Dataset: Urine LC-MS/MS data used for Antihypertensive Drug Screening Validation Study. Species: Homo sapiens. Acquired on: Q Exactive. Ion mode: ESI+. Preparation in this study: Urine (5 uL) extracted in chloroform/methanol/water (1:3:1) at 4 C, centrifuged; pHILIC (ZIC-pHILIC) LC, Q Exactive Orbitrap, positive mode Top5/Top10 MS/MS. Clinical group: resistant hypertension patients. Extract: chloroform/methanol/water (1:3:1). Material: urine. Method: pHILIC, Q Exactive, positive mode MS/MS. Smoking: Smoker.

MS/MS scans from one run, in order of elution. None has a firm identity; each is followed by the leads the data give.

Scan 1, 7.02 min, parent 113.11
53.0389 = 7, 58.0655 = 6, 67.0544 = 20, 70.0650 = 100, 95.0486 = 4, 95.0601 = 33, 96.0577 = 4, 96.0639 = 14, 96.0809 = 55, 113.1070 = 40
No confident match or formula.

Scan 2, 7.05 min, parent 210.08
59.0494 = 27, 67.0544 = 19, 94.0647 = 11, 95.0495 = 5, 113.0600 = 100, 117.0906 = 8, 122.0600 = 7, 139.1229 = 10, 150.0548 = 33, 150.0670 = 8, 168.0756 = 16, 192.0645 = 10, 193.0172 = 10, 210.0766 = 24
Low-mass fragments fit 117.0906 C6H13O2+, 94.0647 C6H8N+, 67.0544 C5H7+, 59.0494 C3H7O+.

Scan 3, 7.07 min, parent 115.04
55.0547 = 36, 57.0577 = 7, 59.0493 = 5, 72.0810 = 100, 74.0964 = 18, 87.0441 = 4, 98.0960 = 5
No annotation.

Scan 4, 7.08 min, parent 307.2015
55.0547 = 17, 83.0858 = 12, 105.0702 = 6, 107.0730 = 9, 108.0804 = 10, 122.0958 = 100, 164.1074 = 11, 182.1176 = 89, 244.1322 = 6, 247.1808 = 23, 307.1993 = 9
Low-mass fragments fit 164.1074 C10H14NO+, 108.0804 C7H10N+, 105.0702 C8H9+, 83.0858 C6H11+.

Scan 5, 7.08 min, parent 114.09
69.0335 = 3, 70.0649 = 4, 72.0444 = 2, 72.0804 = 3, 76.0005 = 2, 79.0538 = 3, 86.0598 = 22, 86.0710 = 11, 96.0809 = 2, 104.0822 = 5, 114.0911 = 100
Low-mass fragments fit 96.0809 C6H10N+, 86.0710 C3H8N3+, 86.0598 C4H8NO+, 72.0804 C4H10N+, 72.0444 C3H6NO+, 70.0649 C4H8N+, 69.0335 C4H5O+.

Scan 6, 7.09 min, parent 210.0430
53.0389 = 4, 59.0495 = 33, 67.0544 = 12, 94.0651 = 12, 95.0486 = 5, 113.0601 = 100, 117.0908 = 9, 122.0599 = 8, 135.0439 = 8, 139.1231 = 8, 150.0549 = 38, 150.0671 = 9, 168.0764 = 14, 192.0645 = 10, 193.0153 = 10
Low-mass fragments fit 122.0599 C7H8NO+, 113.0601 C6H9O2+, 94.0651 C6H8N+, 67.0544 C5H7+, 59.0495 C3H7O+.

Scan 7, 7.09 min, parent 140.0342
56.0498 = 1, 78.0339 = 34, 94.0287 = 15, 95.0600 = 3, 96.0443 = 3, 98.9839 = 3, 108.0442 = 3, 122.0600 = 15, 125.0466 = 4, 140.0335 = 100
Low-mass fragments fit 108.0442 C6H6NO+, 96.0443 C5H6NO+, 94.0287 C5H4NO+, 78.0339 C5H4N+.

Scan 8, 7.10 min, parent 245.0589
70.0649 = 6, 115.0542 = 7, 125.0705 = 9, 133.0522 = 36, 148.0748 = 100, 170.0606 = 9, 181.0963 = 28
Low-mass fragments fit 125.0705 C6H9N2O+, 115.0542 C9H7+, 70.0649 C4H8N+.

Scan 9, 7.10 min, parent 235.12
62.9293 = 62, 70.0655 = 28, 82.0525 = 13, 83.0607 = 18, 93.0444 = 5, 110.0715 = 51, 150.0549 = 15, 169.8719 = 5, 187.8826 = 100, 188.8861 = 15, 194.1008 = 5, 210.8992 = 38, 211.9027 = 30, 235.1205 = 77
Low-mass fragments fit 110.0715 C5H8N3+, 93.0444 C5H5N2+, 83.0607 C4H7N2+, 70.0655 C4H8N+.

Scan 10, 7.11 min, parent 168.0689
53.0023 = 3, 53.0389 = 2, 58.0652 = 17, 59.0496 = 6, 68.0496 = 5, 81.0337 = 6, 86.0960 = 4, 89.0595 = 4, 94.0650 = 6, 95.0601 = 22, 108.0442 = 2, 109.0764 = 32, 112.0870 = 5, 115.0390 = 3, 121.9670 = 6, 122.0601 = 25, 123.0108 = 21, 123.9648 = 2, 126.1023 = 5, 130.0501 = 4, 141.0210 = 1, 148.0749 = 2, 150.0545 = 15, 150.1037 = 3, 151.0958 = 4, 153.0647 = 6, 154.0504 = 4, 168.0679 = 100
Low-mass fragments fit 89.0595 C4H9O2+, 86.0960 C5H12N+, 59.0496 C3H7O+, 58.0652 C3H8N+.

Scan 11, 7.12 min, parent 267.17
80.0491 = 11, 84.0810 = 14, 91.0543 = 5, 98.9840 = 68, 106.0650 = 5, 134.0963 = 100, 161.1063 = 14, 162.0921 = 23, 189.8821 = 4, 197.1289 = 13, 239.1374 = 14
Low-mass fragments fit 134.0963 C9H12N+, 84.0810 C5H10N+, 80.0491 C5H6N+.

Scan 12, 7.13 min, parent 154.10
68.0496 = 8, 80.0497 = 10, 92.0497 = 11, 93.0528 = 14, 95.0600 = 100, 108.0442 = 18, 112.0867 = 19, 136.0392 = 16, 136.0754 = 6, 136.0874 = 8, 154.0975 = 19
No annotation.

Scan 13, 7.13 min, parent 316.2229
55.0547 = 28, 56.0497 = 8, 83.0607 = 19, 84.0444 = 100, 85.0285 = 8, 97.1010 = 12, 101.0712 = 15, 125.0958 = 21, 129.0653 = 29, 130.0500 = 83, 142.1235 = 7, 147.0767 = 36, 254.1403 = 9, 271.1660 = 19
Low-mass fragments fit 147.0767 C5H11N2O3+, 130.0500 C5H8NO3+, 125.0958 C8H13O+, 101.0712 C4H9N2O+, 97.1010 C7H13+, 85.0285 C4H5O2+, 84.0444 C4H6NO+, 83.0607 C4H7N2+, 56.0497 C3H6N+, 55.0547 C4H7+.

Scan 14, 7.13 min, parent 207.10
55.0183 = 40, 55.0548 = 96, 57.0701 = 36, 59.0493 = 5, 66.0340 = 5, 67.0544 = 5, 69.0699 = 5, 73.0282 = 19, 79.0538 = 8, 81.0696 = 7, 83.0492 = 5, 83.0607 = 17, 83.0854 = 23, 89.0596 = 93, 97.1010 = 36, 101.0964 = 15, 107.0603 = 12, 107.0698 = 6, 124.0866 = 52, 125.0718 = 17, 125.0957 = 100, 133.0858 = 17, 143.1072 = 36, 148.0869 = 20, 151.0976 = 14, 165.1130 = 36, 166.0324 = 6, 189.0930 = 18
Low-mass fragments fit 151.0976 C7H11N4+, 148.0869 C8H10N3+, 133.0858 C6H13O3+, 125.0957 C8H13O+, 124.0866 C6H10N3+, 107.0698 C4H11O3+, 101.0964 C6H13O+, 97.1010 C7H13+, 89.0596 C4H9O2+, 83.0854 C6H11+, 83.0607 C4H7N2+, 83.0492 C5H7O+, 81.0696 C6H9+, 79.0538 C6H7+, 73.0282 C3H5O2+, 69.0699 C5H9+, 67.0544 C5H7+, 57.0701 C4H9+, 55.0183 C3H3O+.

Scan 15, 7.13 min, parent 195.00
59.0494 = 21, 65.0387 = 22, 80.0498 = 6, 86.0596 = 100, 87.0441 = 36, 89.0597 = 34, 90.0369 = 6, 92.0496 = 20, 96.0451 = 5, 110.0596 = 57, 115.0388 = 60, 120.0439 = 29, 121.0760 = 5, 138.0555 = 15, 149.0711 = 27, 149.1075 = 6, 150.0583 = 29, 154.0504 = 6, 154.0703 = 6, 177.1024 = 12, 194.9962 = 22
No annotation.

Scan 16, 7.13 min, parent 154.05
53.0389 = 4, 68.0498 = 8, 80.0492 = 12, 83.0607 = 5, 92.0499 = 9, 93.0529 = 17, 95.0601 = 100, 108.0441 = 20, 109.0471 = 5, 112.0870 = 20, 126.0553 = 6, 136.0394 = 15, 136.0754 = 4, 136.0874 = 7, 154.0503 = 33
Low-mass fragments fit 126.0553 C6H8NO2+, 108.0441 C6H6NO+, 92.0499 C6H6N+, 80.0492 C5H6N+, 68.0498 C4H6N+.

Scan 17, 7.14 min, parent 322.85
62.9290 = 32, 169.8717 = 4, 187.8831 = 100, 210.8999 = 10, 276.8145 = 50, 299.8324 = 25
Reads as inorganic or metal-containing ion.

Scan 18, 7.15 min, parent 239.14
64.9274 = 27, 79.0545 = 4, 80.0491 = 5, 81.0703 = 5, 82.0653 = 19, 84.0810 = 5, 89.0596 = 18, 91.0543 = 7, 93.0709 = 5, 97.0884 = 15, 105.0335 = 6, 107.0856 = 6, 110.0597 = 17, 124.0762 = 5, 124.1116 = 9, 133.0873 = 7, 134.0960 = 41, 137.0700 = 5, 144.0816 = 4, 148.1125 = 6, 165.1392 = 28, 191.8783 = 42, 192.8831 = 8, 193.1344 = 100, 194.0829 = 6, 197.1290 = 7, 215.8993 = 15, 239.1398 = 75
Low-mass fragments fit 148.1125 C10H14N+, 134.0960 C9H12N+, 124.1116 C8H14N+, 110.0597 C6H8NO+, 107.0856 C8H11+, 91.0543 C7H7+, 89.0596 C4H9O2+, 84.0810 C5H10N+, 82.0653 C5H8N+, 80.0491 C5H6N+.

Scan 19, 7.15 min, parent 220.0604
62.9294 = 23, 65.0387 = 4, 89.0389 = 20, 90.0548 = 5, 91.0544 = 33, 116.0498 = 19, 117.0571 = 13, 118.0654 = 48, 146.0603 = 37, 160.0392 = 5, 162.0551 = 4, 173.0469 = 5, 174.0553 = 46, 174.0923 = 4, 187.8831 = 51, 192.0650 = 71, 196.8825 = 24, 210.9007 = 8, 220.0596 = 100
Low-mass fragments fit 118.0654 C8H8N+, 116.0498 C8H6N+, 91.0544 C7H7+, 89.0389 C7H5+, 65.0387 C5H5+.
